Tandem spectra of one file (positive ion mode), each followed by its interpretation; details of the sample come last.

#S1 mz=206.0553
86.0965;160 C5H12N+
146.9818;999 C2H5NaO4P+
152.8347;32
206.0551;523 precursor
Annotation?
[M+Na]+ of C5H14NO4P; best candidate, uncertain: Phosphocholine, C[N+](C)(C)CCOP(=O)([O-])O. Likely class: Organic phosphonic acids and derivatives. Retention time: 19.5 min.
Chance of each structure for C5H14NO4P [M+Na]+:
- Phosphocholine, C[N+](C)(C)CCOP(=O)([O-])O 0.68
- [(1R)-1-hydroxy-2-(trimethylamino)ethyl]phosphonate, C[N+](C)(C)CC(O)P(=O)([O-])O 0.03
- not listed 0.29

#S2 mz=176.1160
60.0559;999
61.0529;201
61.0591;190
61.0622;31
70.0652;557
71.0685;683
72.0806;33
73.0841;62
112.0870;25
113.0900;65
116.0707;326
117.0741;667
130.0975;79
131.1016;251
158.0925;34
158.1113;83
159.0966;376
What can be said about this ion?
By mass alone: 130.0975 C5H12N3O+, 116.0707 C5H10NO2+, 70.0652 C4H8N+. No formula scored well. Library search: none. Retention time: 18.5 min.

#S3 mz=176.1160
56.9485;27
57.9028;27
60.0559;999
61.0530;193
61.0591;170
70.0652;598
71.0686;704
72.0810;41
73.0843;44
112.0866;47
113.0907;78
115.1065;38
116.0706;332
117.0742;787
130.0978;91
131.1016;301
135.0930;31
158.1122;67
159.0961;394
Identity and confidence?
By mass alone: 130.0978 C5H12N3O+, 116.0706 C5H10NO2+, 70.0652 C4H8N+. No formula scored well. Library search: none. Retention time: 19.0 min.

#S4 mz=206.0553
86.0964;162 C5H12N+
111.0528;24
146.9817;999 C2H5NaO4P+
206.0552;571 precursor
What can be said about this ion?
[M+Na]+ of C5H14NO4P, probably Phosphocholine, C[N+](C)(C)CCOP(=O)([O-])O. Likely class: Organic phosphonic acids and derivatives. Retention time: 19.1 min.
Chance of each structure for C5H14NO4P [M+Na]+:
- Phosphocholine, C[N+](C)(C)CCOP(=O)([O-])O 0.77
- [(1R)-1-hydroxy-2-(trimethylamino)ethyl]phosphonate, C[N+](C)(C)CC(O)P(=O)([O-])O 0.03
- not listed 0.20

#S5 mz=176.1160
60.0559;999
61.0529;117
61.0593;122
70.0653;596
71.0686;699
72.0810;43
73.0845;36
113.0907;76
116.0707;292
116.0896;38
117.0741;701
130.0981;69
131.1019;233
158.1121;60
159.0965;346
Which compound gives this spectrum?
By mass alone: 116.0707 C5H10NO2+, 70.0653 C4H8N+. No formula scored well. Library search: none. Retention time: 19.1 min.

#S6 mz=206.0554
69.9192;21
86.0965;189 C5H12N+
98.9866;22
146.9818;999 C2H5NaO4P+
206.0553;582 precursor
Which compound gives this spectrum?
[M+Na]+ of C5H14NO4P; best candidate, uncertain: Phosphocholine, C[N+](C)(C)CCOP(=O)([O-])O. Likely class: Organic phosphonic acids and derivatives. Retention time: 18.6 min.
Chance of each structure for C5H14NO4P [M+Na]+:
- Phosphocholine, C[N+](C)(C)CCOP(=O)([O-])O 0.66
- not listed 0.34

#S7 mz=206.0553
86.0964;182 C5H12N+
134.9339;20
146.9818;999 C2H5NaO4P+
196.8071;18
206.0554;570 precursor
Which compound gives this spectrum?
[M+Na]+ of C5H14NO4P; best candidate, uncertain: Phosphocholine, C[N+](C)(C)CCOP(=O)([O-])O. Likely class: Organic phosphonic acids and derivatives. Retention time: 18.6 min.
Chance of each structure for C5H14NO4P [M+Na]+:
- Phosphocholine, C[N+](C)(C)CCOP(=O)([O-])O 0.68
- not listed 0.32

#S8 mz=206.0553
86.0963;167 C5H12N+
87.9324;29
118.8844;25
146.9818;999 C2H5NaO4P+
155.0828;28
206.0557;491 precursor
Best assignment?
[M+Na]+ of C5H14NO4P; best candidate, uncertain: Phosphocholine, C[N+](C)(C)CCOP(=O)([O-])O. Likely class: Organic phosphonic acids and derivatives. Retention time: 19.5 min.
Chance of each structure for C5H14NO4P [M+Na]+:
- Phosphocholine, C[N+](C)(C)CCOP(=O)([O-])O 0.68
- not listed 0.32

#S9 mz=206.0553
55.9439;23
86.0964;177 C5H12N+
146.9818;999 C2H5NaO4P+
149.1523;23
206.0554;602 precursor
Which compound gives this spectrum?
[M+Na]+ of C5H14NO4P; best candidate, uncertain: Phosphocholine, C[N+](C)(C)CCOP(=O)([O-])O. Likely class: Organic phosphonic acids and derivatives. Retention time: 19.0 min.
Chance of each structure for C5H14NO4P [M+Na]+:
- Phosphocholine, C[N+](C)(C)CCOP(=O)([O-])O 0.68
- not listed 0.32

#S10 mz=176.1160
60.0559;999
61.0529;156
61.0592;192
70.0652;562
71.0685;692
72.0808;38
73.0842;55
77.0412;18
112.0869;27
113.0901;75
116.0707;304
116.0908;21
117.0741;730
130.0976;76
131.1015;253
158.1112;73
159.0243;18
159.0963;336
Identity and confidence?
By mass alone: 130.0976 C5H12N3O+, 116.0707 C5H10NO2+, 70.0652 C4H8N+. No formula scored well. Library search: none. Retention time: 18.7 min.

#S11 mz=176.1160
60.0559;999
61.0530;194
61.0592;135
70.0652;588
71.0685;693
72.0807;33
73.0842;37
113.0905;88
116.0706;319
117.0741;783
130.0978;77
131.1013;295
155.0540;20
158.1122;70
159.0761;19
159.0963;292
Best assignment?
By mass alone: 130.0978 C5H12N3O+, 116.0706 C5H10NO2+, 70.0652 C4H8N+. No formula scored well. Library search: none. Retention time: 18.9 min.

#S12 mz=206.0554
53.9565;29
86.0964;197 C5H12N+
146.9818;999 C2H5NaO4P+
165.9123;33
206.0552;624 precursor
Best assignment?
[M+Na]+ of C5H14NO4P; best candidate, uncertain: Phosphocholine, C[N+](C)(C)CCOP(=O)([O-])O. Likely class: Organic phosphonic acids and derivatives. Retention time: 19.7 min.
Chance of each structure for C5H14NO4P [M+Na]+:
- Phosphocholine, C[N+](C)(C)CCOP(=O)([O-])O 0.68
- [(1R)-1-hydroxy-2-(trimethylamino)ethyl]phosphonate, C[N+](C)(C)CC(O)P(=O)([O-])O 0.03
- not listed 0.29

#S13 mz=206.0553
80.0396;22
86.0402;20
86.0964;206 C5H12N+
146.9818;999 C2H5NaO4P+
206.0552;648 precursor
Identity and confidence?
[M+Na]+ of C5H14NO4P; best candidate, uncertain: Phosphocholine, C[N+](C)(C)CCOP(=O)([O-])O. Likely class: Organic phosphonic acids and derivatives. Retention time: 18.9 min.
Chance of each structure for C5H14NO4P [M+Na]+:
- Phosphocholine, C[N+](C)(C)CCOP(=O)([O-])O 0.68
- not listed 0.32

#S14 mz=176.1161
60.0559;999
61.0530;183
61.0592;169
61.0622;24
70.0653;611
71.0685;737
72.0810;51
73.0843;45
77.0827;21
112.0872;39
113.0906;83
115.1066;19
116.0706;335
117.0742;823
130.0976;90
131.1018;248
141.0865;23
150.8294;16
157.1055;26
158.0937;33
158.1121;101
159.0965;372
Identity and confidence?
By mass alone: 130.0976 C5H12N3O+, 116.0706 C5H10NO2+, 72.0810 C4H10N+, 70.0653 C4H8N+. No formula scored well. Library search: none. Retention time: 18.6 min.

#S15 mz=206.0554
73.9798;26
86.0963;175 C5H12N+
89.0926;26
124.1300;25
146.9818;999 C2H5NaO4P+
192.1335;25
206.0553;617 precursor
What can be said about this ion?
[M+Na]+ of C5H14NO4P; best candidate, uncertain: Phosphocholine, C[N+](C)(C)CCOP(=O)([O-])O. Likely class: Organic phosphonic acids and derivatives. Retention time: 19.2 min.
Chance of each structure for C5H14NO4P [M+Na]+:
- Phosphocholine, C[N+](C)(C)CCOP(=O)([O-])O 0.62
- not listed 0.38

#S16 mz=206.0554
50.9239;29
65.9755;31
86.0965;215 C5H12N+
146.9818;999 C2H5NaO4P+
148.9742;31
206.0552;729 precursor
Annotation?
[M+Na]+ of C5H14NO4P; best candidate, uncertain: Phosphocholine, C[N+](C)(C)CCOP(=O)([O-])O. Likely class: Organic phosphonic acids and derivatives. Retention time: 19.6 min.
Chance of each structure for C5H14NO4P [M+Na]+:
- Phosphocholine, C[N+](C)(C)CCOP(=O)([O-])O 0.68
- [(1R)-1-hydroxy-2-(trimethylamino)ethyl]phosphonate, C[N+](C)(C)CC(O)P(=O)([O-])O 0.03
- not listed 0.29

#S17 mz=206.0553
62.0813;22
73.8795;21
86.0965;194 C5H12N+
97.9078;21
126.9478;20
146.9818;999 C2H5NaO4P+
206.0552;643 precursor
Identity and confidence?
[M+Na]+ of C5H14NO4P; best candidate, uncertain: Phosphocholine, C[N+](C)(C)CCOP(=O)([O-])O. Likely class: Organic phosphonic acids and derivatives. Retention time: 18.7 min.
Chance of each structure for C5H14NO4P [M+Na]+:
- Phosphocholine, C[N+](C)(C)CCOP(=O)([O-])O 0.62
- [(1R)-1-hydroxy-2-(trimethylamino)ethyl]phosphonate, C[N+](C)(C)CC(O)P(=O)([O-])O 0.03
- not listed 0.35

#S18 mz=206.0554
68.0993;24
86.0966;186 C5H12N+
146.9818;999 C2H5NaO4P+
187.9277;27
206.0553;557 precursor
What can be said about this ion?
[M+Na]+ of C5H14NO4P; best candidate, uncertain: Phosphocholine, C[N+](C)(C)CCOP(=O)([O-])O. Likely class: Organic phosphonic acids and derivatives. Retention time: 19.3 min.
Chance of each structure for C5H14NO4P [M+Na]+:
- Phosphocholine, C[N+](C)(C)CCOP(=O)([O-])O 0.68
- not listed 0.32

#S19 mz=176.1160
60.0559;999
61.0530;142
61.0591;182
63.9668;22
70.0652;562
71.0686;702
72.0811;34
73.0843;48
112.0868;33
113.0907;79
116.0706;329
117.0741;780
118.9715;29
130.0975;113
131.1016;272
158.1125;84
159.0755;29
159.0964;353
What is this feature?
By mass alone: 130.0975 C5H12N3O+, 116.0706 C5H10NO2+, 70.0652 C4H8N+. No formula scored well. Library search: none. Retention time: 19.0 min.

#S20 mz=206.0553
55.9169;24
58.0667;25
86.0964;169 C5H12N+
114.0126;26
146.9818;999 C2H5NaO4P+
206.0555;667 precursor
Annotation?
[M+Na]+ of C5H14NO4P; best candidate, uncertain: Phosphocholine, C[N+](C)(C)CCOP(=O)([O-])O. Likely class: Organic phosphonic acids and derivatives. Retention time: 19.4 min.
Chance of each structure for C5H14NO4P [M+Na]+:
- Phosphocholine, C[N+](C)(C)CCOP(=O)([O-])O 0.68
- 2-[ethyl(methyl)amino]ethyl dihydrogen phosphate, CCN(C)CCOP(=O)(O)O 0.04
- not listed 0.28

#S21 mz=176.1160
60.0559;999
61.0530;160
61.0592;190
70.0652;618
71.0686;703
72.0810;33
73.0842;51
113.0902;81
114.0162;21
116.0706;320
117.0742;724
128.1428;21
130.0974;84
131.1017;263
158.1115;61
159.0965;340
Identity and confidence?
By mass alone: 130.0974 C5H12N3O+, 116.0706 C5H10NO2+, 70.0652 C4H8N+. No formula scored well. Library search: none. Retention time: 18.8 min.

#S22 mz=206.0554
86.0962;156 C5H12N+
146.9819;999 C2H5NaO4P+
169.8404;28
206.0555;580 precursor
What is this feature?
[M+Na]+ of C5H14NO4P; best candidate, uncertain: Phosphocholine, C[N+](C)(C)CCOP(=O)([O-])O. Likely class: Organic phosphonic acids and derivatives. Retention time: 19.3 min.
Chance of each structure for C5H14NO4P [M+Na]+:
- Phosphocholine, C[N+](C)(C)CCOP(=O)([O-])O 0.68
- not listed 0.32

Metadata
MS platform: Q Exactive HF
Preparation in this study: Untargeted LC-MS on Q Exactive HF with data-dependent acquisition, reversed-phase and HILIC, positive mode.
Study design: Study of how the MYC co-factor Host Cell Factor-1 contributes to MYC-driven gene expression in a B cell lymphoma model using loss and gain of function.
This injection: method: HILIC, positive mode, DDA; run type: pooled QC
Data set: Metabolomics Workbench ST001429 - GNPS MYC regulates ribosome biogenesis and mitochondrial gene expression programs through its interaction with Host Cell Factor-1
